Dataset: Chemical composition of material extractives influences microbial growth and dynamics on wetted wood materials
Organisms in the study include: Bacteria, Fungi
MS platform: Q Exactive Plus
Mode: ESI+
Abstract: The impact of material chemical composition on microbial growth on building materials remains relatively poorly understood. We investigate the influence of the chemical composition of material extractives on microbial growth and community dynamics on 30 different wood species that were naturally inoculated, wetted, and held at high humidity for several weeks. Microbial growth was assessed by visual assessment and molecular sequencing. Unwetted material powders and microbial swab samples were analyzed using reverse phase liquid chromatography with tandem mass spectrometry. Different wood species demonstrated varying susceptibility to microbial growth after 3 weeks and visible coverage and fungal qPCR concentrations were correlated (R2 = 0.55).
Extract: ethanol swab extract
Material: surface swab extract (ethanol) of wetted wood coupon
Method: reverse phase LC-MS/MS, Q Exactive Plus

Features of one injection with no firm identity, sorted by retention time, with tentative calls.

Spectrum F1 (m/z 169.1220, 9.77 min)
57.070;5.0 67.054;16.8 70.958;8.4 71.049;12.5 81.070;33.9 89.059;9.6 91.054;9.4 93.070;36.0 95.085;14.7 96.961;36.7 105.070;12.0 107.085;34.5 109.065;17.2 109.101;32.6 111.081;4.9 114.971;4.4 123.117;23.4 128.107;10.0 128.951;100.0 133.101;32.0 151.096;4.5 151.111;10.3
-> Likely formula C10H16O2 ([M+H]+, ion C10H17O2+). Confidence 0.94.
Peak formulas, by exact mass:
  m/z 57.070 C4H9+
  m/z 67.054 C5H7+
  m/z 71.049 C4H7O+ loss of C6H10O
  m/z 81.070 C6H9+ loss of C4H8O2
  m/z 91.054 C7H7+ loss of C3H10O2
  m/z 93.070 C7H9+ loss of C3H8O2
  m/z 95.085 C7H11+ loss of C3H6O2
  m/z 105.070 C8H9+ loss of C2H8O2
  m/z 107.085 C8H11+ loss of C2H6O2
  m/z 109.065 C7H9O+ loss of C3H8O
  m/z 109.101 C8H13+ loss of C2H4O2
  m/z 111.081 C7H11O+ loss of C3H6O
  m/z 123.117 C9H15+ loss of CH2O2
  m/z 133.101 C10H13+ loss of 2 H2O
  m/z 151.111 C10H15O+ loss of H2O

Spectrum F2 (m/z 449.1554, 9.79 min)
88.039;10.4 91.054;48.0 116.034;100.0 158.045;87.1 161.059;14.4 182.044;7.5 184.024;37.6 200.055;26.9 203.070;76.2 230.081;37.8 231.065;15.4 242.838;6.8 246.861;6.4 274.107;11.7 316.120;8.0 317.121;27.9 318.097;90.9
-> Low-mass fragments fit 88.039 C3H6NO2+. Tentative formulas, best first: C21H25N2O9+ 0.10. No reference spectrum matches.

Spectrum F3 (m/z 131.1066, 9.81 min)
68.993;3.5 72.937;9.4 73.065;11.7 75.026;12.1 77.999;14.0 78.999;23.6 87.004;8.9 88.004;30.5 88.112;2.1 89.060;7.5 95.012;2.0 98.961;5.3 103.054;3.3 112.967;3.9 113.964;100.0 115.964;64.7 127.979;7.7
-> Tentative composition C7H15O2+. Another ion of the same compound would help confirm this. Some main peaks are unassigned, so the spectrum may be mixed.

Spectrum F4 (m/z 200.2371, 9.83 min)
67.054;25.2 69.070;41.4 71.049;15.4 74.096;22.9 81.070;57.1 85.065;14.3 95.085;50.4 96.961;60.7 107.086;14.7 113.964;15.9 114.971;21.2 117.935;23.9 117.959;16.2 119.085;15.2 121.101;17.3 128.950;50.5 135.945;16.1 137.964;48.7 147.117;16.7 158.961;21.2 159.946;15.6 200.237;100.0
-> The ion is C13H30N+. This scan alone may not settle the call. Some main peaks are unassigned, so the spectrum may be mixed.

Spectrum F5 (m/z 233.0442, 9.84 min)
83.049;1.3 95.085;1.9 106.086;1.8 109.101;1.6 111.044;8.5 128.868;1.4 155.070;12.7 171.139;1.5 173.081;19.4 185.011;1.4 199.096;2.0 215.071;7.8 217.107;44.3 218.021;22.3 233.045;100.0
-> Likely formula C12H8O5 ([M+H]+, ion C12H9O5+).

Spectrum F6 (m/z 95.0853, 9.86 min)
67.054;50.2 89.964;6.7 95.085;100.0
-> Likely formula C7H12O ([M+H-H2O]+, ion C7H11+). This scan alone may not settle the call. Confidence 0.82.
Peak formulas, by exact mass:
  m/z 67.054 C5H7+ loss of C2H4
  m/z 95.085 C7H11+ precursor
Candidates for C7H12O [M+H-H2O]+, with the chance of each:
  2E,4Z-Heptadien-1-ol, CCC=CC=CCO (0.19)
  other (0.81)

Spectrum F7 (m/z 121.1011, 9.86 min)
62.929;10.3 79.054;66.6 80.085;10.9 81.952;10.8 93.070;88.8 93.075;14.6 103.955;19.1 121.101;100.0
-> The ion is C9H13+. This scan alone may not settle the call. Confidence 0.98.
Peak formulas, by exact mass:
  m/z 79.054 C6H7+ loss of C3H6
  m/z 93.070 C7H9+ loss of C2H4
  m/z 121.101 C9H13+ precursor

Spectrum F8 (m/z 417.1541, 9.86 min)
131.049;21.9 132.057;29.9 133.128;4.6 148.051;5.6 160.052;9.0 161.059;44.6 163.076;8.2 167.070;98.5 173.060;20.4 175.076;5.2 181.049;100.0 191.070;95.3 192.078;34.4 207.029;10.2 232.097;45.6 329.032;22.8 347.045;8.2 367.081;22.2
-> Tentative composition C22H25O8+. Confidence 0.84.
Peak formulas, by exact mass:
  m/z 131.049 C9H7O+
  m/z 161.059 C10H9O2+
  m/z 163.076 C10H11O2+
  m/z 167.070 C9H11O3+
  m/z 173.060 C11H9O2+
  m/z 175.076 C11H11O2+
  m/z 181.049 C9H9O4+
  m/z 191.070 C11H11O3+
  m/z 207.029 C10H7O5+

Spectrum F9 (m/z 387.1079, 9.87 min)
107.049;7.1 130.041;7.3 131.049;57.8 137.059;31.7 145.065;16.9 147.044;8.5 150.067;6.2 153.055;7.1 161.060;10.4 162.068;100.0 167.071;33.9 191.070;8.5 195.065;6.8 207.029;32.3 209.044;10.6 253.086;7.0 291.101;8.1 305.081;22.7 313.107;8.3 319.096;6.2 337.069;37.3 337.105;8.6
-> Tentatively Cleomiscosin B, COc1cc(C2Oc3c(c(OC)cc4ccc(=O)oc34)OC2CO)ccc1O or a related isomer (C20H18O8, [M+H]+). Likely class: Coumarinolignans. Confidence 0.51.
Peak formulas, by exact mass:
  m/z 107.049 C7H7O+
  m/z 131.049 C9H7O+
  m/z 137.059 C8H9O2+
  m/z 145.065 C10H9O+
  m/z 147.044 C9H7O2+
  m/z 153.055 C8H9O3+
  m/z 161.060 C10H9O2+
  m/z 167.071 C9H11O3+
  m/z 191.070 C11H11O3+
  m/z 195.065 C10H11O4+
  m/z 207.029 C10H7O5+
  m/z 209.044 C10H9O5+
  m/z 253.086 C16H13O3+
  m/z 291.101 C19H15O3+ loss of CH4O5
  m/z 305.081 C19H13O4+ loss of CH6O4
  m/z 313.107 C18H17O5+ loss of C2H2O3
  m/z 337.069 C19H13O6+ loss of CH6O2
Candidates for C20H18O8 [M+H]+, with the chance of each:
  Cleomiscosin B, COc1cc(C2Oc3c(c(OC)cc4ccc(=O)oc34)OC2CO)ccc1O (0.36)
  Cleomiscosin A, COc1cc(C2Oc3c(OC)cc4ccc(=O)oc4c3OC2CO)ccc1O (0.23)
  COc1ccc(C2Oc3c(OC)cc4ccc(=O)oc4c3OC2CO)cc1O (0.06)
  other (0.35)

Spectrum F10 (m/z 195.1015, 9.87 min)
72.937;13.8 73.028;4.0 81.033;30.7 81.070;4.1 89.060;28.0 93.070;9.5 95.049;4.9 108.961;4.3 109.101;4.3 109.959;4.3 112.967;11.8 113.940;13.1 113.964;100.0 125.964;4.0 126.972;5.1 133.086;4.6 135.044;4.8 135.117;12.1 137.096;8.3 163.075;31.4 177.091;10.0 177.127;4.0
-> Likely formula C11H14O3 ([M+H]+, ion C11H15O3+). Some main peaks are unassigned, so the spectrum may be mixed.

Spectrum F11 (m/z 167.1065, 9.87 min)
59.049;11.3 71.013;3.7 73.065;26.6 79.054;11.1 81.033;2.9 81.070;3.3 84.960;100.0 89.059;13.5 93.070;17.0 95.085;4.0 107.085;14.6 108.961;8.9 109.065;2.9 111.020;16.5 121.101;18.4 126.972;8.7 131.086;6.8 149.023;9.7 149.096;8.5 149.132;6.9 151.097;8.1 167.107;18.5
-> Likely formula C10H14O2 ([M+H]+, ion C10H15O2+).

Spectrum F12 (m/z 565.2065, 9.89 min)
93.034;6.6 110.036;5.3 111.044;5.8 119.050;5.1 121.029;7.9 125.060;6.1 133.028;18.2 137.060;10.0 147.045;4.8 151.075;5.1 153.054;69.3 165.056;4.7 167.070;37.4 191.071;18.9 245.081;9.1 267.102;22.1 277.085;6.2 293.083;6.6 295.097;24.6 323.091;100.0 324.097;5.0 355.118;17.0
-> Tentative composition C31H33O10+. Confidence 0.77.
Peak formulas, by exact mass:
  m/z 93.034 C6H5O+
  m/z 111.044 C6H7O2+
  m/z 119.050 C8H7O+
  m/z 121.029 C7H5O2+
  m/z 125.060 C7H9O2+
  m/z 133.028 C8H5O2+
  m/z 137.060 C8H9O2+
  m/z 147.045 C9H7O2+
  m/z 151.075 C9H11O2+
  m/z 153.054 C8H9O3+
  m/z 165.056 C9H9O3+
  m/z 167.070 C9H11O3+
  m/z 191.071 C11H11O3+
  m/z 245.081 C14H13O4+
  m/z 267.102 C17H15O3+
  m/z 277.085 C18H13O3+
  m/z 293.083 C18H13O4+
  m/z 295.097 C18H15O4+
  m/z 323.091 C19H15O5+
  m/z 355.118 C20H19O6+

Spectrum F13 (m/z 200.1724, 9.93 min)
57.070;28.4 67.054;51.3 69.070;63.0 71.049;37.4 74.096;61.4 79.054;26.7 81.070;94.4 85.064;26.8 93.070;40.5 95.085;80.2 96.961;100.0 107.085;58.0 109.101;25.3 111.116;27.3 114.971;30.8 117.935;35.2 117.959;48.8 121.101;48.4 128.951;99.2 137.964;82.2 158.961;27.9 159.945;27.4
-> Likely formula C12H22O2 ([M+H]+, ion C12H23O2+). What was isolated is the M+1 isotope of that ion. Confidence 0.73.

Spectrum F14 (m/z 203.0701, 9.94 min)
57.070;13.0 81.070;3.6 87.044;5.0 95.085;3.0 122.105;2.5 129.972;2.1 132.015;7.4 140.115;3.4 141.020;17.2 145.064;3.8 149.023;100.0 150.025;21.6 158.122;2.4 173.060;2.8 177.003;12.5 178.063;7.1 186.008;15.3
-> The ion is C12H11O3+. This scan alone may not settle the call. Confidence 0.97.
Peak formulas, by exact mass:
  m/z 87.044 C4H7O2+
  m/z 149.023 C8H5O3+ loss of C4H6

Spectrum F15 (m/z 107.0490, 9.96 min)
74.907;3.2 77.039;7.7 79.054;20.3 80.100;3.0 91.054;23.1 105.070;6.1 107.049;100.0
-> The ion is C7H7O+.
